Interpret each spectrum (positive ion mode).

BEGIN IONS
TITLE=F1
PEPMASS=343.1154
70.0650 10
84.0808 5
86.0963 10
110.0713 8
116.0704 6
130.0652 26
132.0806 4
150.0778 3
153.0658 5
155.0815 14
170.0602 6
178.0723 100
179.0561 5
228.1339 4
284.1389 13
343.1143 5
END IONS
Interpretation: Low-mass fragments fit 155.0815 C7H11N2O2+, 153.0658 C7H9N2O2+, 130.0652 C9H8N+, 116.0704 C5H10NO2+, 110.0713 C5H8N3+, 86.0963 C5H12N+, 84.0808 C5H10N+, 70.0650 C4H8N+. Often a marker: 130.0652 (indole methylene); isomers are possible. Formula: undetermined. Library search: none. Elutes at 3.0 min.

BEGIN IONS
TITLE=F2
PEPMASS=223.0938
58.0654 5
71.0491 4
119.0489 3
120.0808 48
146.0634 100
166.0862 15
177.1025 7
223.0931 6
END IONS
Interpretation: Low-mass fragments fit 120.0808 C8H10N+, 58.0654 C3H8N+. Often a marker: 120.0808 (phenylalanine immonium); isomers are possible. Formula: undetermined. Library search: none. Elutes at 3.0 min.

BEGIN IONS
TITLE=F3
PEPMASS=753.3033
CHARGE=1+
53.0388 10 C4H5+
59.0575 4
70.0651 15 C4H8N+
80.0493 11 C5H6N+
81.0334 33 C5H5O+
84.0443 42 C4H6NO+
91.0658 7
96.0443 17 C5H6NO+
98.0532 5
98.0596 22 C5H8NO+
102.9597 6
108.0442 22 C6H6NO+
109.0284 37 C6H5O2+
110.0601 10 C6H8NO+
110.0705 5 C5H8N3+
122.0598 6 C7H8NO+
126.0550 100 C6H8NO2+
131.1271 4
136.0752 5 C8H10NO+
137.9855 5
138.0550 67 C7H8NO2+
144.0653 17 C6H10NO3+
148.0604 19 C5H10NO4+
149.8091 5
150.0547 52 C8H8NO2+
168.0653 53 C8H10NO3+
186.0765 12 C8H12NO4+
204.0866 32 C8H14NO5+
210.0759 45 C10H12NO4+
228.0868 23 C10H14NO5+
291.1189 16 C11H19N2O7+
294.0967 6 C14H16NO6+
316.8587 6
371.1383 5 C23H19N2O3+
518.1922 9
734.0840 5
END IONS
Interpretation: Ion formula probably C30H49N4O18+. Elutes at 3.5 min.

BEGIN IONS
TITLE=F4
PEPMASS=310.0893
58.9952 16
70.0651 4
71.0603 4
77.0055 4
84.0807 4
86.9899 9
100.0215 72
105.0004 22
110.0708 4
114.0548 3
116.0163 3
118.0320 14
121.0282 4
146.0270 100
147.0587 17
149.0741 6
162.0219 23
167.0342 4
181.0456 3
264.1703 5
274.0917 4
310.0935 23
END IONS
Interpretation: Formula candidates: C18H16NO2S+ (65% of fragment height). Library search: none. Elutes at 3.7 min.

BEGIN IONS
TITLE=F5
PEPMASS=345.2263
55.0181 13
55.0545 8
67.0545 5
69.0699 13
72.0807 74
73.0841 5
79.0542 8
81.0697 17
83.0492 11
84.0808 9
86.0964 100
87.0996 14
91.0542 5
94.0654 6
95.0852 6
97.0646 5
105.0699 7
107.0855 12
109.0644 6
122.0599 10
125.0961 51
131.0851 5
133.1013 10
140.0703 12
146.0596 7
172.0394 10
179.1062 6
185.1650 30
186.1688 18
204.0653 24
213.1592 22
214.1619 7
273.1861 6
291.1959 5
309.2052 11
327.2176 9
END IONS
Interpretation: Mass differences fit 2 H2O to 309.2052. Low-mass fragments fit 140.0703 C7H10NO2+, 133.1013 C10H13+, 131.0851 C10H11+, 125.0961 C8H13O+, 122.0599 C7H8NO+, 109.0644 C7H9O+, 107.0855 C8H11+, 105.0699 C8H9+, 97.0646 C6H9O+, 95.0852 C7H11+, 94.0654 C6H8N+, 91.0542 C7H7+, 86.0964 C5H12N+, 84.0808 C5H10N+, 83.0492 C5H7O+, 81.0697 C6H9+, 79.0542 C6H7+, 72.0807 C4H10N+, 69.0699 C5H9+, 55.0545 C4H7+, 55.0181 C3H3O+. Often a marker: 86.0964 (leucine or isoleucine immonium); isomers are possible. Formula: undetermined. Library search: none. Elutes at 4.2 min.

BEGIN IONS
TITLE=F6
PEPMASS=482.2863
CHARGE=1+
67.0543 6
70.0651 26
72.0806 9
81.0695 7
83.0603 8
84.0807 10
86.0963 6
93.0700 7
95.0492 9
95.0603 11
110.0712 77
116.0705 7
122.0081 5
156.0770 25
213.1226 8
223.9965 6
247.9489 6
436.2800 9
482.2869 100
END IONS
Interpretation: Mass differences fit CH2O2 to 436.2800. Formula candidates: C24H40N3O7+ (92% of fragment height). If right, neutral C24H39N3O7, [M+H]+. If C24H40N3O7+: fragments: 436.2800 C23H38N3O5+, 213.1226 C10H17N2O3+, 156.0770 C6H10N3O2+, 122.0081 C2H4NO5+, 116.0705 C5H10NO2+, 110.0712 C5H8N3+, 95.0603 C5H7N2+, 95.0492 C6H7O+, 93.0700 C7H9+, 86.0963 C5H12N+, 84.0807 C5H10N+, 83.0603 C4H7N2+, 81.0695 C6H9+, 72.0806 C4H10N+, 70.0651 C4H8N+, 67.0543 C5H7+. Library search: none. Elutes at 4.3 min.

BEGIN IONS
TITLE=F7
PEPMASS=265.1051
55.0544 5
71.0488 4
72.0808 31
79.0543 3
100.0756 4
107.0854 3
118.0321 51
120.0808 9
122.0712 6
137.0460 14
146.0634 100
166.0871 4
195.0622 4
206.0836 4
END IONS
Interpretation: Low-mass fragments fit 137.0460 C5H5N4O+, 122.0712 C6H8N3+, 120.0808 C8H10N+, 72.0808 C4H10N+, 55.0544 C4H7+. Formula: undetermined. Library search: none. Elutes at 4.3 min.

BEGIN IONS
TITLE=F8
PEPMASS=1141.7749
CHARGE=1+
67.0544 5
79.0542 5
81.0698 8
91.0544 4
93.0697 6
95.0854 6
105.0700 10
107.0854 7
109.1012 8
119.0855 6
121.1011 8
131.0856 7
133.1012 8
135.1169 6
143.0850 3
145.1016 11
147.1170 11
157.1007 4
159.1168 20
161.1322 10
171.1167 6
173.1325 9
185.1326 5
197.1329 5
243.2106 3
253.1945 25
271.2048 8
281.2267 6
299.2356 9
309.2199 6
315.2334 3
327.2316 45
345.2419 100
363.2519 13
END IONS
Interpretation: Low-mass fragments fit 173.1325 C13H17+, 171.1167 C13H15+, 161.1322 C12H17+, 159.1168 C12H15+, 147.1170 C11H15+, 145.1016 C11H13+, 135.1169 C10H15+, 133.1012 C10H13+, 131.0856 C10H11+, 119.0855 C9H11+, 109.1012 C8H13+, 107.0854 C8H11+, 105.0700 C8H9+, 95.0854 C7H11+, 93.0697 C7H9+, 81.0698 C6H9+, 67.0544 C5H7+. Formula: undetermined. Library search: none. Elutes at 5.2 min.

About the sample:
Organism or sample type: Mus musculus
Mass spectrometer: Q Exactive
Sample: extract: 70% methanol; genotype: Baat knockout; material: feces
Dataset: BAAT knockout mouse metabolome
